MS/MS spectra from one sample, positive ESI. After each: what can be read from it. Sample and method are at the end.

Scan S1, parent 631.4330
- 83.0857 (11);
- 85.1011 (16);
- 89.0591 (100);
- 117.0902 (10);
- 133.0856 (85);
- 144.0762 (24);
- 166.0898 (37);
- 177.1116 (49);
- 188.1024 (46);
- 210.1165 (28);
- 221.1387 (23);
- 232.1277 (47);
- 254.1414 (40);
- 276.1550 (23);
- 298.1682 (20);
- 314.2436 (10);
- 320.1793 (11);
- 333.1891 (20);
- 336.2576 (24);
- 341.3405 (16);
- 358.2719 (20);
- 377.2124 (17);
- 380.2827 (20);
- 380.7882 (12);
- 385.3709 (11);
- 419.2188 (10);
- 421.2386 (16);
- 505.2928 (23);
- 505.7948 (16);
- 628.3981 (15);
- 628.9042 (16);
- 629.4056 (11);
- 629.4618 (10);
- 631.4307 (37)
Fragments with one fitting formula: 144.0762 C5H10N3O2+, 133.0856 C6H13O3+, 89.0591 C4H9O2+, 85.1011 C6H13+, 83.0857 C6H11+. Formula: undetermined. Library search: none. tR 480 s.

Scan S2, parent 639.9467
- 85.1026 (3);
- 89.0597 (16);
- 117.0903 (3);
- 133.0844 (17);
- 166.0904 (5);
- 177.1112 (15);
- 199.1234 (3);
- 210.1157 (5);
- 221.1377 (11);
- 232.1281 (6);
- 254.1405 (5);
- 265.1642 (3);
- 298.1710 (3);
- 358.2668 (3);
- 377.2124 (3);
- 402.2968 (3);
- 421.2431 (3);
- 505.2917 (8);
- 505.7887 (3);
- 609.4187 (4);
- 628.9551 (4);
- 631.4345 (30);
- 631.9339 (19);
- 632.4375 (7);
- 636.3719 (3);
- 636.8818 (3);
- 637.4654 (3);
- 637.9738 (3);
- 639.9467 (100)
Fragments with one fitting formula: 117.0903 C6H13O2+, 89.0597 C4H9O2+. Formula: undetermined. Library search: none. tR 480 s.

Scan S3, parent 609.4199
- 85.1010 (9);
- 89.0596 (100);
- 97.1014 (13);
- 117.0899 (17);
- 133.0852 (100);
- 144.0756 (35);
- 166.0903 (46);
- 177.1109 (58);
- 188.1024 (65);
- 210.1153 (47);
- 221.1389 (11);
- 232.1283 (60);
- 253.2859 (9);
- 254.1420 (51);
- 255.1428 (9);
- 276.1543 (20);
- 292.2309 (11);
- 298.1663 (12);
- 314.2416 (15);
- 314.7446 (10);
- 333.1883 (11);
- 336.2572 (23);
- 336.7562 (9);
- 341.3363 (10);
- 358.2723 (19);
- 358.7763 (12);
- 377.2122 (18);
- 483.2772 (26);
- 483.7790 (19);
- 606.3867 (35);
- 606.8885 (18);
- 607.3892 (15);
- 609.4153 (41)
Fragments with one fitting formula: 144.0756 C5H10N3O2+, 133.0852 C6H13O3+, 97.1014 C7H13+, 89.0596 C4H9O2+, 85.1010 C6H13+. Formula: undetermined. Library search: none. tR 481 s.

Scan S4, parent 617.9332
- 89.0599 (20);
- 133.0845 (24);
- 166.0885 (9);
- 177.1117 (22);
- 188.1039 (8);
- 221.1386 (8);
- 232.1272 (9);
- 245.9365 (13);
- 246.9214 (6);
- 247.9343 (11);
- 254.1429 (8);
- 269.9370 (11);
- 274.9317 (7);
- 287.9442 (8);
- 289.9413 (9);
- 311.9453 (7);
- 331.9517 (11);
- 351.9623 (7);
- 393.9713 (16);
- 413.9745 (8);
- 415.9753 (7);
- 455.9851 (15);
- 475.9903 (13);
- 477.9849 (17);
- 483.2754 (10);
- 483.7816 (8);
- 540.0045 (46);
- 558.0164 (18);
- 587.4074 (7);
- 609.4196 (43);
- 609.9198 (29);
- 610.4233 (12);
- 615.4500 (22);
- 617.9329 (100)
Likely inorganic or metal-containing ion. This scan alone may not settle the call. (p = 0.78). tR 481 s.

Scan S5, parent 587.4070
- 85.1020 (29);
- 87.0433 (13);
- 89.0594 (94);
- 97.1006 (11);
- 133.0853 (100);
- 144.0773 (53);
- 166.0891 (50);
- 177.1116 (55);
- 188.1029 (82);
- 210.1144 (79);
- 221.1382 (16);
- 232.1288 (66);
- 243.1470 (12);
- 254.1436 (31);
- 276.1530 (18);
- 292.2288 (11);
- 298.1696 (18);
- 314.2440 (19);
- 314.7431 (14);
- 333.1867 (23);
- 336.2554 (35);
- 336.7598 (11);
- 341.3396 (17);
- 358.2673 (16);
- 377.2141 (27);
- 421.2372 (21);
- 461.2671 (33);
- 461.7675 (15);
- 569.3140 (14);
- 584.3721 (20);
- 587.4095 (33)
Fragments with one fitting formula: 133.0853 C6H13O3+, 97.1006 C7H13+, 89.0594 C4H9O2+, 87.0433 C4H7O2+. Formula: undetermined. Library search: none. tR 482 s.

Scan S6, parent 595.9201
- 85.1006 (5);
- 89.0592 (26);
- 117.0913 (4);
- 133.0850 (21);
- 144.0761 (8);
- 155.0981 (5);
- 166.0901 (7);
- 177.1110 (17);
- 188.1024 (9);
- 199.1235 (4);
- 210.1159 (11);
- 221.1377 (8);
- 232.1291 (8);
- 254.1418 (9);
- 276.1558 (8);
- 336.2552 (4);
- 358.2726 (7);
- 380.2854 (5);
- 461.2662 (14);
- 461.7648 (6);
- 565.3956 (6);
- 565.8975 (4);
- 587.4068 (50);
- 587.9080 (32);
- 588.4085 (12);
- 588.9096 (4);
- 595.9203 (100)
Fragments with one fitting formula: 144.0761 C5H10N3O2+, 89.0592 C4H9O2+, 85.1006 C6H13+. Formula: undetermined. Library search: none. tR 482 s.

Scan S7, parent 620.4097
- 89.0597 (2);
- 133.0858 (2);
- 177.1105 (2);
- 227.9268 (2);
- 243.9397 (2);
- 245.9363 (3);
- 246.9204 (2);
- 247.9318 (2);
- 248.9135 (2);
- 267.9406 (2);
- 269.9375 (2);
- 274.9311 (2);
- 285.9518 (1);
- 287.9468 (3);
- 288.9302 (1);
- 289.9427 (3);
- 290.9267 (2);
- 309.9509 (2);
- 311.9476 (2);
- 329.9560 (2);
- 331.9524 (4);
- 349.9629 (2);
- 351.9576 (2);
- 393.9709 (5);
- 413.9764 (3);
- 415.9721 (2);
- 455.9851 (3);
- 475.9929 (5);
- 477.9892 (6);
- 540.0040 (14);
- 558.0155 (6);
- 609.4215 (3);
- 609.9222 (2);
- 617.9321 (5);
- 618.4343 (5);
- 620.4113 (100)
Fragments with one fitting formula: 133.0858 C6H13O3+, 89.0597 C4H9O2+. Formula: undetermined. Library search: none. tR 482 s.

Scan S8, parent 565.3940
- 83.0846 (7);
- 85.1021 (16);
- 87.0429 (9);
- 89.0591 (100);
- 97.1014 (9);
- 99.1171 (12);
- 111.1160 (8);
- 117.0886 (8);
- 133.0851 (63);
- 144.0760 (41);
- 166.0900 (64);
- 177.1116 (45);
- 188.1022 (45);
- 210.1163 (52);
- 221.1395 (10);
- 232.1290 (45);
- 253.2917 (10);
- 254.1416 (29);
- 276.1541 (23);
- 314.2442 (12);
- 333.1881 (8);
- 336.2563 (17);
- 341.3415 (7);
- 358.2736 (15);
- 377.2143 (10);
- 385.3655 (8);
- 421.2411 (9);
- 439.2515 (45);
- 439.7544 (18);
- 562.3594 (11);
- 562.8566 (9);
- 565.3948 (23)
Fragments with one fitting formula: 144.0760 C5H10N3O2+, 111.1160 C8H15+, 99.1171 C7H15+, 97.1014 C7H13+, 89.0591 C4H9O2+, 83.0846 C6H11+. Formula: undetermined. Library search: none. tR 483 s.

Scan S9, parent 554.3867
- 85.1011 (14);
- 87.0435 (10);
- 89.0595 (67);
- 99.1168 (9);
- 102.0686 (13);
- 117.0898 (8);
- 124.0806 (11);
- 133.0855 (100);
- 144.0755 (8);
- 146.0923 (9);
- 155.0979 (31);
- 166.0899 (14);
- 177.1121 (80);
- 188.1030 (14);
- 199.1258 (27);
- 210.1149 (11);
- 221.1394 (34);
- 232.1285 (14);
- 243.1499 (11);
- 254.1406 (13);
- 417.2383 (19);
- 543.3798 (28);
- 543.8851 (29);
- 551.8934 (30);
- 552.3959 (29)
Fragments with one fitting formula: 144.0755 C5H10N3O2+, 133.0855 C6H13O3+, 99.1168 C7H15+, 89.0595 C4H9O2+, 87.0435 C4H7O2+, 85.1011 C6H13+. Formula: undetermined. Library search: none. tR 483 s.

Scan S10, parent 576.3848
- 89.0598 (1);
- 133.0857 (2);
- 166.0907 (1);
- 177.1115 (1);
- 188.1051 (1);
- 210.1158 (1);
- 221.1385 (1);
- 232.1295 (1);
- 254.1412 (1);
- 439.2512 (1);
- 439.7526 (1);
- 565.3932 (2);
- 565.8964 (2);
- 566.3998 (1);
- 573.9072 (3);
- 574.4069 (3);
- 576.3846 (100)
Fragments with one fitting formula: 133.0857 C6H13O3+, 89.0598 C4H9O2+. Formula: undetermined. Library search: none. tR 484 s.

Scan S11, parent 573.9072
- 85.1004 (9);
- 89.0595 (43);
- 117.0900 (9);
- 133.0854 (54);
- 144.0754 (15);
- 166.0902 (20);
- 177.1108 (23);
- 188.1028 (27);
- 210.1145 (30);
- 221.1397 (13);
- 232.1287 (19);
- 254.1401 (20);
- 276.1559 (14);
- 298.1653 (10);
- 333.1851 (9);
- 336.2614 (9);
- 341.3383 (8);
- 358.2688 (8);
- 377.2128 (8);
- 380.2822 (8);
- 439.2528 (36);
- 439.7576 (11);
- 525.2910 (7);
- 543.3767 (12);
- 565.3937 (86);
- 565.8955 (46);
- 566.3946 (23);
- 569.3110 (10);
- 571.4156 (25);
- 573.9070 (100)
Fragments with one fitting formula: 144.0754 C5H10N3O2+, 133.0854 C6H13O3+, 89.0595 C4H9O2+, 85.1004 C6H13+. Formula: undetermined. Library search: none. tR 484 s.

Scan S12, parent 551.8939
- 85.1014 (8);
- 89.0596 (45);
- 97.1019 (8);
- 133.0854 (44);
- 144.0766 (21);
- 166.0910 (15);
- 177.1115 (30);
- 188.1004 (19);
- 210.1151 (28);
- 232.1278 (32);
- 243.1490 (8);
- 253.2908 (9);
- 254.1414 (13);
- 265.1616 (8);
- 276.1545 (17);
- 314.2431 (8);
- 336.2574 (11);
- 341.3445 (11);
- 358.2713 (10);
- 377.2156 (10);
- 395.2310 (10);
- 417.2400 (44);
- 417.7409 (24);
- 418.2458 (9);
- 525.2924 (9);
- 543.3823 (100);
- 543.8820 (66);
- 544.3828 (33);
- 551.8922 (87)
Fragments with one fitting formula: 133.0854 C6H13O3+, 89.0596 C4H9O2+, 85.1014 C6H13+. Formula: undetermined. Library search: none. tR 485 s.

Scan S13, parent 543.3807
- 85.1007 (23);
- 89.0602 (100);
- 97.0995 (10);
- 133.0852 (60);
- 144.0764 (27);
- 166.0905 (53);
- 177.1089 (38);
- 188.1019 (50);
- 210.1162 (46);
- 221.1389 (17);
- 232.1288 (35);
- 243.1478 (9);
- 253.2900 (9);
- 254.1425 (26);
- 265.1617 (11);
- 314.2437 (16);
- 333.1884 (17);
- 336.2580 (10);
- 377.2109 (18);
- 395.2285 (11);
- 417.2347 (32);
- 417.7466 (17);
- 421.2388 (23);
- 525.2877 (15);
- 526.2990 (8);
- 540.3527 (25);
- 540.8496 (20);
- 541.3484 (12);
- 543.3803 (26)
Fragments with one fitting formula: 133.0852 C6H13O3+, 85.1007 C6H13+. Formula: undetermined. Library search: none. tR 485 s.

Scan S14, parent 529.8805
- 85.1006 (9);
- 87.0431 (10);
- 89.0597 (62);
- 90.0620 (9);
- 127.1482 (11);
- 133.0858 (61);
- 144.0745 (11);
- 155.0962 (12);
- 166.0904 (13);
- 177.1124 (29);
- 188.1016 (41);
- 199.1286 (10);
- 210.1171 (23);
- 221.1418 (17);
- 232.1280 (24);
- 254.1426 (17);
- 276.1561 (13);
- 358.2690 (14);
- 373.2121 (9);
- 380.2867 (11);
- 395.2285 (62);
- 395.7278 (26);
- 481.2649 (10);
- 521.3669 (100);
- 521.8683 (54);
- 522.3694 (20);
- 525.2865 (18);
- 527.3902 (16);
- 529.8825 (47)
Fragments with one fitting formula: 133.0858 C6H13O3+, 127.1482 C9H19+, 89.0597 C4H9O2+, 87.0431 C4H7O2+, 85.1006 C6H13+. Formula: undetermined. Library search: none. tR 486 s.

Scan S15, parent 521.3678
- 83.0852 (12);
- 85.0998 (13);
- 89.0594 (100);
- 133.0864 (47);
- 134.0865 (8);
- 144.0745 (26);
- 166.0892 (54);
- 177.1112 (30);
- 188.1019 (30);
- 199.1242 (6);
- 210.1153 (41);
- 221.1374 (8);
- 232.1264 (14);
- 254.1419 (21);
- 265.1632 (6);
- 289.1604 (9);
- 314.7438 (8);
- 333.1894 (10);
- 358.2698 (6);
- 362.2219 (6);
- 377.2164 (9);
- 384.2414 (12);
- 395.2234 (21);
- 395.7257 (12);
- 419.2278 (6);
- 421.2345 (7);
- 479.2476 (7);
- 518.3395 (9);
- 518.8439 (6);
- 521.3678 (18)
Fragments with one fitting formula: 89.0594 C4H9O2+, 83.0852 C6H11+. Formula: undetermined. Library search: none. tR 486 s.
